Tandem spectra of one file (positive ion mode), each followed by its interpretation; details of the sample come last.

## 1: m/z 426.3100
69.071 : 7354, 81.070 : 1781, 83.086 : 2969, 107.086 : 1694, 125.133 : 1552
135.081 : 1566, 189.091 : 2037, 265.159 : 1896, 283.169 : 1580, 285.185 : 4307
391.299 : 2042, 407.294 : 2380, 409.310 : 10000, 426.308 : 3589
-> Ion formula probably C28H41O3+. What was isolated is the M+1 isotope of that ion. Confidence 0.77. Observed at 56.6 min.

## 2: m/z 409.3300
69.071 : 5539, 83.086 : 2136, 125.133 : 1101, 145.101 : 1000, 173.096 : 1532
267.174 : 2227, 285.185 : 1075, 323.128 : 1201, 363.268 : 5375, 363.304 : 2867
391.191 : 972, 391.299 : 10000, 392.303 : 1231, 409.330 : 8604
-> Fragments with one fitting formula: 145.101 C11H13+, 125.133 C9H17+, 83.086 C6H11+, 69.071 C5H9+. No confident formula. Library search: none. Observed at 55.3 min.

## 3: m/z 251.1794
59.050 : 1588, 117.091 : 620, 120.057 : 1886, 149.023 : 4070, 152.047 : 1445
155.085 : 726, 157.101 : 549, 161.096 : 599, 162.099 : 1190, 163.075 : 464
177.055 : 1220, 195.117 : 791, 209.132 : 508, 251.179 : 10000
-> Ion formula probably C19H23+. Possibly formed in the source. Some main peaks are unassigned, so the spectrum may be mixed. Observed at 56.0 min.

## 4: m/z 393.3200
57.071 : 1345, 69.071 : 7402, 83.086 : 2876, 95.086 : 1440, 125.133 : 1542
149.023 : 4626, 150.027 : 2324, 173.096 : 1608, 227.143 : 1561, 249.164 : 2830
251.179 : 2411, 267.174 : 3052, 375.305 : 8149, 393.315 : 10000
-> Fragments with one fitting formula: 125.133 C9H17+, 95.086 C7H11+, 83.086 C6H11+, 69.071 C5H9+, 57.071 C4H9+. No confident formula. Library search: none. Observed at 56.9 min.

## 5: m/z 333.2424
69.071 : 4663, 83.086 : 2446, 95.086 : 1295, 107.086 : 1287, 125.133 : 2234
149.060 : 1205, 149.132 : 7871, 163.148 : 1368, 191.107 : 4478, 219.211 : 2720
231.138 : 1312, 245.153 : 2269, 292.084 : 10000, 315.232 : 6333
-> C21H33O3+; most likely C21H32O3 as [M+H]+. No structure assigned. Confidence 0.93. Observed at 56.2 min.
Ranked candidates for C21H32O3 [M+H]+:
  Demethylincisterol A3, CC(C)C(C)C=CC(C)C1CCC2C3=CC(=O)OC3(O)CCC21C, p=0.05
  Camphosterol A, CC(C=CC(C)C1CCC2C3=CC(=O)OC3CCC21C)C(C)CO, p=0.05
  something else, p=0.90
Fragment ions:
  315.232 = C21H31O2+ loss of H2O
  245.153 = C16H21O2+ loss of C5H12O
  231.138 = C15H19O2+ loss of C6H14O
  219.211 = C16H27+ loss of C5H6O3
  191.107 = C12H15O2+ loss of C9H18O
  163.148 = C12H19+ loss of C9H14O3
  149.132 = C11H17+ loss of C10H16O3
  149.060 = C9H9O2+ loss of C12H24O
  125.133 = C9H17+
  107.086 = C8H11+
  95.086 = C7H11+
  83.086 = C6H11+
  69.071 = C5H9+

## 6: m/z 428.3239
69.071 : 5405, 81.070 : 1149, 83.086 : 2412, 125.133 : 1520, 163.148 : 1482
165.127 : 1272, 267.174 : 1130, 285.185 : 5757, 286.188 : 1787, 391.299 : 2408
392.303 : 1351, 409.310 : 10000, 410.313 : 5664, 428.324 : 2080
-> Composition C28H43O3+; not identified further. What was isolated is the M+1 isotope of that ion. Confidence 0.92. Observed at 56.8 min.

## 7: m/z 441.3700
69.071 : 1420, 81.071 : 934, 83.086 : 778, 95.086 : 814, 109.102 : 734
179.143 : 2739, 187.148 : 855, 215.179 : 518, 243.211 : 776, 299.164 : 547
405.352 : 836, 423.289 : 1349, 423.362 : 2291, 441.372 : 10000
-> Fragments with one fitting formula: 109.102 C8H13+, 95.086 C7H11+, 83.086 C6H11+, 81.071 C6H9+, 69.071 C5H9+. No confident formula. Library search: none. Observed at 55.7 min.

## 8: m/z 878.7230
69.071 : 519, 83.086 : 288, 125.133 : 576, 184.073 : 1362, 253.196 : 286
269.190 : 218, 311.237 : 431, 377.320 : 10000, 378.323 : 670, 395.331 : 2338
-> Ion formula probably C56H96NO6+. Confidence 0.81. Observed at 55.7 min.
Fragment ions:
  395.331 = C28H43O+
  377.320 = C28H41+
  311.237 = C22H31O+
  184.073 = C9H12O4+•
  125.133 = C9H17+
  69.071 = C5H9+

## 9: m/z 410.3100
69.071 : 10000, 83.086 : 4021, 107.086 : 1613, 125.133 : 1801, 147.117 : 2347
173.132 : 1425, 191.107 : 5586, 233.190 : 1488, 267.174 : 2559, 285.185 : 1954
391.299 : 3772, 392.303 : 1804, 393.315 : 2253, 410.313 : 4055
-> Fragments with one fitting formula: 173.132 C13H17+, 147.117 C11H15+, 125.133 C9H17+, 107.086 C8H11+, 83.086 C6H11+, 69.071 C5H9+. Ranked ion formulas (unconfirmed): C20H44NO7+ (67% of fragment height). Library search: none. Observed at 57.2 min.

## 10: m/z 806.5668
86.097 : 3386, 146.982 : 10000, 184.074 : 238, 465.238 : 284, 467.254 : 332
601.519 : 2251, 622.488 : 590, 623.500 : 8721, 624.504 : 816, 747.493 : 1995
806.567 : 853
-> Ion formula probably C44H82NNaO8P+. Class: Glycerophospholipids. Confidence 0.63. Observed at 56.8 min.
Fragment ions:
  806.567 = precursor
  747.493 = C41H73NaO8P+ loss of C3H9N
  146.982 = C2H5NaO4P+
  86.097 = C5H12N+

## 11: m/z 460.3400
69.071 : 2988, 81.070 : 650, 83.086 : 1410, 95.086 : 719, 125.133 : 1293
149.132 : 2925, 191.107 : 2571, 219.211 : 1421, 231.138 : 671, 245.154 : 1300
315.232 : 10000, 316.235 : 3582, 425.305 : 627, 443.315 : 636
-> Fragments with one fitting formula: 149.132 C11H17+, 125.133 C9H17+, 95.086 C7H11+, 83.086 C6H11+, 81.070 C6H9+, 69.071 C5H9+. No confident formula. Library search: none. Observed at 56.6 min.

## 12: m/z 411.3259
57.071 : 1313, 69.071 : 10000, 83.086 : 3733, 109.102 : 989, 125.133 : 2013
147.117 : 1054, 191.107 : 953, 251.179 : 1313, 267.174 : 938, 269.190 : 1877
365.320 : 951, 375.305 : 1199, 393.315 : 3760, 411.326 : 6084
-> Composition C28H43O2+; not identified further. This scan alone may not settle the call. Confidence 0.96. Observed at 57.1 min.
Fragment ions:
  411.326 = precursor
  393.315 = C28H41O+ loss of H2O
  375.305 = C28H39+ loss of 2 H2O
  365.320 = C27H41+ loss of CH2O2
  269.190 = C19H25O+ loss of C9H18O
  267.174 = C19H23O+ loss of C9H20O
  251.179 = C19H23+ loss of C9H20O2
  191.107 = C12H15O2+
  147.117 = C11H15+
  125.133 = C9H17+
  109.102 = C8H13+
  83.086 = C6H11+
  69.071 = C5H9+
  57.071 = C4H9+

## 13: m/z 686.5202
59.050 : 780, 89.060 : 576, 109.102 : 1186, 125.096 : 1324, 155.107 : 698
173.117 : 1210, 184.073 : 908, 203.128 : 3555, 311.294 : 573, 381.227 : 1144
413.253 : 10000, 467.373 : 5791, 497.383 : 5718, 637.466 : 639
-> Ion formula probably C38H72NO9+. Observed at 57.6 min.
Fragment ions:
  497.383 = C29H53O6+ loss of C9H19NO3
  467.373 = C28H51O5+
  413.253 = C22H37O7+
  311.294 = C20H39O2+
  203.128 = C10H19O4+
  173.117 = C9H17O3+
  155.107 = C9H15O2+
  125.096 = C8H13O+
  109.102 = C8H13+
  59.050 = C3H7O+

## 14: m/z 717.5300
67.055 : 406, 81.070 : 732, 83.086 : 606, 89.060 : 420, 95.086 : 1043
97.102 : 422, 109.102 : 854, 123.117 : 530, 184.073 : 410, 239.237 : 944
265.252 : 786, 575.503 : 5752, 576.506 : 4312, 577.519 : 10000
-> Fragments with one fitting formula: 123.117 C9H15+, 109.102 C8H13+, 95.086 C7H11+, 83.086 C6H11+, 81.070 C6H9+. No confident formula. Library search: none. Observed at 55.4 min.

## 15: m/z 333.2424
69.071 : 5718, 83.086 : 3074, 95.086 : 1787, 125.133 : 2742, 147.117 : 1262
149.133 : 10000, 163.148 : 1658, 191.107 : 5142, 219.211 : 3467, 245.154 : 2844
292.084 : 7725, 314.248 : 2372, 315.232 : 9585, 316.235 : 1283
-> C21H33O3+; most likely C21H32O3 as [M+H]+. No structure assigned. Class: Prenol lipids. Confidence 0.80. Observed at 57.1 min.
Ranked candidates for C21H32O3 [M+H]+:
  Demethylincisterol A3, CC(C)C(C)C=CC(C)C1CCC2C3=CC(=O)OC3(O)CCC21C, p=0.17
  Camphosterol A, CC(C=CC(C)C1CCC2C3=CC(=O)OC3CCC21C)C(C)CO, p=0.12
  Fusariumin C, CCC(C)C(C)C=CC(C)C1CCC2=C(C(=O)O)C(=O)CCC21C, p=0.05
  Fusosteride A, CC(C)C(C)C=CC(C)C1CCC2=C(CC(=O)O)C(=O)CCC21C, p=0.05
  something else, p=0.61
Fragment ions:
  315.232 = C21H31O2+ loss of H2O
  245.154 = C16H21O2+ loss of C5H12O
  219.211 = C16H27+ loss of C5H6O3
  191.107 = C12H15O2+ loss of C9H18O
  163.148 = C12H19+ loss of C9H14O3
  149.133 = C11H17+ loss of C10H16O3
  147.117 = C11H15+ loss of C10H18O3
  125.133 = C9H17+
  95.086 = C7H11+
  83.086 = C6H11+
  69.071 = C5H9+

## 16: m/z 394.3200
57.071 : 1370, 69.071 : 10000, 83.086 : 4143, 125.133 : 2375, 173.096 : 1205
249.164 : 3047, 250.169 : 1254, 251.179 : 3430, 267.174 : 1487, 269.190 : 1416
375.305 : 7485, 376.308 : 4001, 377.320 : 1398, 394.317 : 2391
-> Fragments with one fitting formula: 125.133 C9H17+, 83.086 C6H11+, 69.071 C5H9+, 57.071 C4H9+. No confident formula. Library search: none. Observed at 57.5 min.

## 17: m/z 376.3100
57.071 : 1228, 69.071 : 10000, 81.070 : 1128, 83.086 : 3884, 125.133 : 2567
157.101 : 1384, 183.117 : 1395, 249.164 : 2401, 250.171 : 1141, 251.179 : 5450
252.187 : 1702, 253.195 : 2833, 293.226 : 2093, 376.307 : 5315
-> Fragments with one fitting formula: 157.101 C12H13+, 125.133 C9H17+, 83.086 C6H11+, 81.070 C6H9+, 69.071 C5H9+, 57.071 C4H9+. No confident formula. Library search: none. Observed at 57.3 min.

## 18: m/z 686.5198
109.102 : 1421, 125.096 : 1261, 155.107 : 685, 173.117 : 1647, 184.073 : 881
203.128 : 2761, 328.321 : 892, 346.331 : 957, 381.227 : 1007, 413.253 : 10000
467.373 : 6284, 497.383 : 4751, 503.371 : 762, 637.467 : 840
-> Ion formula probably C38H72NO9+. Observed at 56.9 min.
Fragment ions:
  637.467 = C37H65O8+ loss of CH7NO
  497.383 = C29H53O6+ loss of C9H19NO3
  467.373 = C28H51O5+
  413.253 = C22H37O7+
  203.128 = C10H19O4+
  173.117 = C9H17O3+
  155.107 = C9H15O2+
  125.096 = C8H13O+
  109.102 = C8H13+

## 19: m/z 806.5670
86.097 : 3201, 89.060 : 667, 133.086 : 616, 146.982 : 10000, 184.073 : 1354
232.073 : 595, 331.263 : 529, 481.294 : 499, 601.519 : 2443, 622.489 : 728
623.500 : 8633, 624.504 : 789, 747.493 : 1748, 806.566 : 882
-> Ion formula probably C44H82NNaO8P+. Class: Glycerophospholipids. Confidence 0.63. Observed at 56.2 min.
Fragment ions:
  806.566 = precursor
  747.493 = C41H73NaO8P+ loss of C3H9N
  481.294 = C23H46O8P+
  146.982 = C2H5NaO4P+
  86.097 = C5H12N+

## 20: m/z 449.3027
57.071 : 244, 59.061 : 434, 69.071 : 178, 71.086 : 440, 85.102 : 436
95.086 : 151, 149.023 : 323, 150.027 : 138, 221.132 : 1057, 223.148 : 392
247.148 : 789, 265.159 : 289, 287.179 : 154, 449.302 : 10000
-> Ion formula probably C28H42NaO3+. Another ion of the same compound would help confirm this. Confidence 0.68. Observed at 56.8 min.
Fragment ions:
  449.302 = precursor
  265.159 = C19H21O+ loss of C9H21NaO2
  223.148 = C17H19+
  221.132 = C17H17+
  149.023 = C8H5O3+
  95.086 = C7H11+
  85.102 = C6H13+
  71.086 = C5H11+
  69.071 = C5H9+
  57.071 = C4H9+

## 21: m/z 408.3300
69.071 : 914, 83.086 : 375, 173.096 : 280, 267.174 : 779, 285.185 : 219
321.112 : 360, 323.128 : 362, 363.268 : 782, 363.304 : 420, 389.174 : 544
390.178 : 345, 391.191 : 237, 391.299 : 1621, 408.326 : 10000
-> Fragments with one fitting formula: 83.086 C6H11+, 69.071 C5H9+. No confident formula. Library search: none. Observed at 55.5 min.

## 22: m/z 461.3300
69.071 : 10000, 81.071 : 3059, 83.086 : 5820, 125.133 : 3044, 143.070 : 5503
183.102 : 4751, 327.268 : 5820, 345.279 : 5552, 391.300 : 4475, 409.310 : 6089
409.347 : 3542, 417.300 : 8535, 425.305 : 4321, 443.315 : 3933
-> Fragments with one fitting formula: 125.133 C9H17+, 83.086 C6H11+, 81.071 C6H9+, 69.071 C5H9+. No confident formula. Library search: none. Observed at 55.3 min.

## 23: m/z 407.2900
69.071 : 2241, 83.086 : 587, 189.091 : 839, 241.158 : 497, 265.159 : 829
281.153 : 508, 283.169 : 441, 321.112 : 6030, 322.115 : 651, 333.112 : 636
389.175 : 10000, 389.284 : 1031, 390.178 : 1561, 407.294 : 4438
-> Fragments with one fitting formula: 83.086 C6H11+, 69.071 C5H9+. No confident formula. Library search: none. Observed at 56.6 min.

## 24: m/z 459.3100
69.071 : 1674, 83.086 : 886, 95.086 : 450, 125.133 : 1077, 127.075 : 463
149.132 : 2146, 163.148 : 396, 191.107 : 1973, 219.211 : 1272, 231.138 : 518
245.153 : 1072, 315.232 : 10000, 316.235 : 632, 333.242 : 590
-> [M+H]+ of C28H42O5; a weak lead is Chaxine B, CC(C)C(C)C=CC(C)C1CCC2C(=CC(=O)OC3(C)CCC(O)CC3=O)C(=O)CCC21C or something close to it. Class: Prenol lipids. Confidence 0.51. Observed at 56.8 min.
Ranked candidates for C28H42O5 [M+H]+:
  Chaxine B, CC(C)C(C)C=CC(C)C1CCC2C(=CC(=O)OC3(C)CCC(O)CC3=O)C(=O)CCC21C, p=0.41
  CC(C)C(C)C=CC(C)C1CCC2C(=CC(=O)OC3CCC(C)(O)C(=O)C3)C(=O)CCC21C, p=0.16
  something else, p=0.43
Fragment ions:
  333.242 = C21H33O3+ loss of C7H10O2
  315.232 = C21H31O2+ loss of C7H12O3
  245.153 = C16H21O2+
  231.138 = C15H19O2+
  219.211 = C16H27+
  191.107 = C12H15O2+
  149.132 = C11H17+
  127.075 = C7H11O2+
  125.133 = C9H17+
  95.086 = C7H11+
  83.086 = C6H11+
  69.071 = C5H9+

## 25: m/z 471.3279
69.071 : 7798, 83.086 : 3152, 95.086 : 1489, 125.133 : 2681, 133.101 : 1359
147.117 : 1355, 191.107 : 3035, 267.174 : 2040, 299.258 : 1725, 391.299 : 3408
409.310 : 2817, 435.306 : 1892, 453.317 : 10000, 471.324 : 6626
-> Ranked ion formulas (unconfirmed): C33H43O2+ (88% of fragment height). Assuming C33H43O2+: assigned ions: 453.317 C33H41O+, 435.306 C33H39+, 391.299 C28H39O+, 267.174 C19H23O+, 191.107 C12H15O2+, 147.117 C11H15+, 133.101 C10H13+, 125.133 C9H17+, 95.086 C7H11+, 83.086 C6H11+, 69.071 C5H9+. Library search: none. Observed at 55.4 min.

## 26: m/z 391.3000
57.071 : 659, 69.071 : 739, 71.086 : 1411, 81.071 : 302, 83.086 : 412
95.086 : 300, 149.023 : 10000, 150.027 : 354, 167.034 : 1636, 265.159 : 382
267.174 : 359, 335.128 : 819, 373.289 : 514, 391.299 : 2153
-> Fragments with one fitting formula: 71.086 C5H11+, 69.071 C5H9+, 57.071 C4H9+. No confident formula. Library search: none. Observed at 57.6 min.

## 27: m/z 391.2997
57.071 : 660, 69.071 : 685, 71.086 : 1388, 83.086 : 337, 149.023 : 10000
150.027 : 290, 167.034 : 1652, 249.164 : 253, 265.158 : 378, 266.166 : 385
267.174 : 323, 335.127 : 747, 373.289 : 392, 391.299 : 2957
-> Ion formula probably C28H39O+. Another ion of the same compound would help confirm this. Some main peaks are unassigned, so the spectrum may be mixed. Observed at 55.8 min.

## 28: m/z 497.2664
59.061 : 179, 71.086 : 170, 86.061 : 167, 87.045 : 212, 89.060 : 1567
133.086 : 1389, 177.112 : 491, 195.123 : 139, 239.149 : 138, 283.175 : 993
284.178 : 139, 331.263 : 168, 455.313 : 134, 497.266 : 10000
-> Fragments with one fitting formula: 89.060 C4H9O2+, 87.045 C4H7O2+, 86.061 C4H8NO+, 71.086 C5H11+, 59.061 C2H7N2+. Possible markers: 89.060 (polyethylene glycol unit). No confident formula. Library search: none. Observed at 56.9 min.

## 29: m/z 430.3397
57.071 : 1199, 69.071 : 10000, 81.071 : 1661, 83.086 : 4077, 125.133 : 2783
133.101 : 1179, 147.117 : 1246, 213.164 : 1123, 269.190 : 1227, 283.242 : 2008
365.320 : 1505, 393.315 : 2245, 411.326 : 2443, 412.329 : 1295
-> Ion formula probably C28H45O3+. What was isolated is the M+1 isotope of that ion. Confidence 0.72. Observed at 57.3 min.

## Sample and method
Source: Aspergillus nidulans
Mass spectrometer: Q Exactive
Preparation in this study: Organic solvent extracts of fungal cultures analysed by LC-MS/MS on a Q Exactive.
Genotype: wild type
Extract: organic solvent extract
Strain: FGSC A4
Data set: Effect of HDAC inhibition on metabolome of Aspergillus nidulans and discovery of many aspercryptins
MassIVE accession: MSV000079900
